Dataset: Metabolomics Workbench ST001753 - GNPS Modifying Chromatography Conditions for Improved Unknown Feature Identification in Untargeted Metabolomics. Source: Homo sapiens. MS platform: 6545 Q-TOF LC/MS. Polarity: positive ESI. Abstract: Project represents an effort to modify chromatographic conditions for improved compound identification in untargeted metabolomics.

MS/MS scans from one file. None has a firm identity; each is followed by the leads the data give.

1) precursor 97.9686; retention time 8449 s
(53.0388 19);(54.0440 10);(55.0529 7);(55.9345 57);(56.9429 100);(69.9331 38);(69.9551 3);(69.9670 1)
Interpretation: Reads as inorganic or metal-containing ion.

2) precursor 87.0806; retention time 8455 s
(42.9649 30);(43.0182 50) <C2H3O+ (C3H8 lost)>;(44.9147 19);(45.0346 33);(53.0407 24);(55.0542 100) <C4H7+ (CH4O lost)>;(55.9348 35);(59.0491 23) <C3H7O+ (C2H4 lost)>;(69.9348 9)
Interpretation: Best ion formula, uncertain: C5H11O+. This spectrum alone may not be enough to confirm it.
Ranked candidates for C5H10O [M+H]+: 0.06 2-Pentanone, CCCC(C)=O | 0.03 PRENOL, CC(C)=CCO | 0.03 2-penten-1-ol, CCC=CCO | 0.88 other

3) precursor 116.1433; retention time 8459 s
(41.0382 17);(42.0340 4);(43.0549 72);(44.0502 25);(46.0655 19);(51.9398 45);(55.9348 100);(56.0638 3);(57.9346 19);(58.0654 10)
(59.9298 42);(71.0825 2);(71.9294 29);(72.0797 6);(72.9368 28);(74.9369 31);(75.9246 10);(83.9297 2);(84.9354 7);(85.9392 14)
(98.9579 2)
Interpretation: Likely formula C7H17N ([M+H]+, ion C7H18N+). Some main peaks are unassigned, so the spectrum may be mixed.

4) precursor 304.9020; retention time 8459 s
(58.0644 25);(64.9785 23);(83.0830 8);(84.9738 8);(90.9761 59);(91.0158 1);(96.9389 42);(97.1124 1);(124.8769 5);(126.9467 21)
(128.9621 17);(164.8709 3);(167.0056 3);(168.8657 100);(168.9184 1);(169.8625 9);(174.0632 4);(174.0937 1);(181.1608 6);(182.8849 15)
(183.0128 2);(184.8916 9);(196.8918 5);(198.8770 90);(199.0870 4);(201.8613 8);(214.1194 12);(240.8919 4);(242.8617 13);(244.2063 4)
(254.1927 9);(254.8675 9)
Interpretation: Reads as inorganic or metal-containing ion.

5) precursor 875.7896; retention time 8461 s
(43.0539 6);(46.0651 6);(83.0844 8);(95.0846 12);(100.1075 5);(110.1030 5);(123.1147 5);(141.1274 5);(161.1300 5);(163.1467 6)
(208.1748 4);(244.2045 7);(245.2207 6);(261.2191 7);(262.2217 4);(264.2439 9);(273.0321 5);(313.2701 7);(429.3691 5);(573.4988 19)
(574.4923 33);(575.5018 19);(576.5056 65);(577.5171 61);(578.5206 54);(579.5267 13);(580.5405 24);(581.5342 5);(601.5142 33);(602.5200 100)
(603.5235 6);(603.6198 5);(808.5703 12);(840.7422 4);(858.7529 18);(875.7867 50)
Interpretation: By mass alone: 141.1274 C9H17O+, 46.0651 C2H8N+, 43.0539 C3H7+.

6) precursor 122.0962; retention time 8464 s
(41.0393 30) <C3H5+ (C5H7N lost)>;(52.0181 16) <C3H2N+ (C5H10 lost)>;(53.0394 14) <C4H5+ (C4H7N lost)>;(53.0663 1);(55.9345 5);(65.0390 3) <C5H5+ (C3H7N lost)>;(77.0401 6);(79.0543 35) <C6H7+ (C2H5N lost)>;(81.0698 10) <C6H9+ (C2H3N lost)>;(94.0394 13)
(95.0415 11);(107.0752 17);(122.0960 100) <C8H12N+ precursor>
Interpretation: Best ion formula, uncertain: C8H12N+. This spectrum alone may not be enough to confirm it.
Ranked candidates for C8H11N [M+H]+: 0.35 2,4,6-Trimethylpyridine, Cc1cc(C)nc(C)c1 | 0.05 2,3,6-trimethylpyridine, Cc1ccc(C)c(C)n1 | 0.60 other

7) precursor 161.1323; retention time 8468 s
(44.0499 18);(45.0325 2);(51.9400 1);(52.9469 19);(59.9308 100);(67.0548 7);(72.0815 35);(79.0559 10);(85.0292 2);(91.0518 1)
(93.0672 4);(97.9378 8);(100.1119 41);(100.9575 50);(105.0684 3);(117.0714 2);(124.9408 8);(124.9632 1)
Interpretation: Best ion formula, uncertain: C12H17+. This spectrum alone may not be enough to confirm it. Some main peaks are unassigned, so the spectrum may be mixed.

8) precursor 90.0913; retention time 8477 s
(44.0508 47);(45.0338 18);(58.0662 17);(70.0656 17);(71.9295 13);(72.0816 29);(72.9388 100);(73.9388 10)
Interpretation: Best ion formula, uncertain: C4H12NO+. This spectrum alone may not be enough to confirm it.

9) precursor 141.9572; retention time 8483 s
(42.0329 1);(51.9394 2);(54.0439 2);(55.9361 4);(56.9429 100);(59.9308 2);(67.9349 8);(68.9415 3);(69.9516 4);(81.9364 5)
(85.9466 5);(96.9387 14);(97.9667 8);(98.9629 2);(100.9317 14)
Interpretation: Reads as inorganic or metal-containing ion.

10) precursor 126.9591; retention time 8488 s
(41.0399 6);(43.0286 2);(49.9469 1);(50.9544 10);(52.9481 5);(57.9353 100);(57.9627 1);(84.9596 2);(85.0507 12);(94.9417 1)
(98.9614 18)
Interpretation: Reads as inorganic or metal-containing ion.

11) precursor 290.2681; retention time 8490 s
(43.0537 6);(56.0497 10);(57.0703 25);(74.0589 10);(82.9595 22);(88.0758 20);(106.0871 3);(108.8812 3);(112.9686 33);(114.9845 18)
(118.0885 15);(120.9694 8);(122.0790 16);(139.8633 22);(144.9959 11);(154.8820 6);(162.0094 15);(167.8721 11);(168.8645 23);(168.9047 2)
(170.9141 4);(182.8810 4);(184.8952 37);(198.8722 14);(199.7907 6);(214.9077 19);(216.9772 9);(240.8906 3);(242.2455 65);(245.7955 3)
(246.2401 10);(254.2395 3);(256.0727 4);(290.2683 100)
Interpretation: By mass alone: 88.0758 C4H10NO+, 57.0703 C4H9+, 56.0497 C3H6N+, 43.0537 C3H7+.

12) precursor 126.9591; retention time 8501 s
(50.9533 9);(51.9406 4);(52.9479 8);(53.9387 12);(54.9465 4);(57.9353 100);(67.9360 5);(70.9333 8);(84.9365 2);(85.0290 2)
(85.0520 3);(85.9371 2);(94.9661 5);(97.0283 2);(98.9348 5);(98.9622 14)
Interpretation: Reads as inorganic or metal-containing ion.

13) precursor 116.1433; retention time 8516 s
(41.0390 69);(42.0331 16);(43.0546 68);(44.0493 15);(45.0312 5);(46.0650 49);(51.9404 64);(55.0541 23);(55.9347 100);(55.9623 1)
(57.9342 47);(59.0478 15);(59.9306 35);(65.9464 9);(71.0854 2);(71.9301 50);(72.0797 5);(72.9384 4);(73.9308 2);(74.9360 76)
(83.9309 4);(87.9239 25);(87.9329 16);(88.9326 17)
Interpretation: Likely formula C7H17N ([M+H]+, ion C7H18N+). Some main peaks are unassigned, so the spectrum may be mixed.

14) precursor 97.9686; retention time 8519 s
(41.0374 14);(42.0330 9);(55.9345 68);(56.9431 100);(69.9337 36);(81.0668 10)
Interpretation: Reads as inorganic or metal-containing ion.

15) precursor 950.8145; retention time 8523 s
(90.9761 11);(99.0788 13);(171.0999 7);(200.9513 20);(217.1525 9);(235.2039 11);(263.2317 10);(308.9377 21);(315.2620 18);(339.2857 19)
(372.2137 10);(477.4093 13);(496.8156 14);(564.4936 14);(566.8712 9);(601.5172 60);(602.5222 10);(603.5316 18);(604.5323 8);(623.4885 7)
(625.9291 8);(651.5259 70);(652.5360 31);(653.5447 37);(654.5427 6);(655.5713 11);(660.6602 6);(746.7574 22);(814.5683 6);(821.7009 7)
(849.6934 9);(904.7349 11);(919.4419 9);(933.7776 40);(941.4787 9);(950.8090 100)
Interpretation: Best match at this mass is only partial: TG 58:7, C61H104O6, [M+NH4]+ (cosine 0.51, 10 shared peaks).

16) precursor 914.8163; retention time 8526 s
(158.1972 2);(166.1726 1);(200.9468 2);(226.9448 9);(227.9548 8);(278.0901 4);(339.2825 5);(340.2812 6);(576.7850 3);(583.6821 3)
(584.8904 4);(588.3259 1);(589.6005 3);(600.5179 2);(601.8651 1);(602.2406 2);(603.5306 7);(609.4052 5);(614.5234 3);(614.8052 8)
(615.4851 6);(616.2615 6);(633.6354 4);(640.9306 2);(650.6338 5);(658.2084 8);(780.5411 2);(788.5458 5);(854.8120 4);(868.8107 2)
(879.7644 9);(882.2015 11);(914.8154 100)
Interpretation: Best ion formula, uncertain: C58H108NO6+.
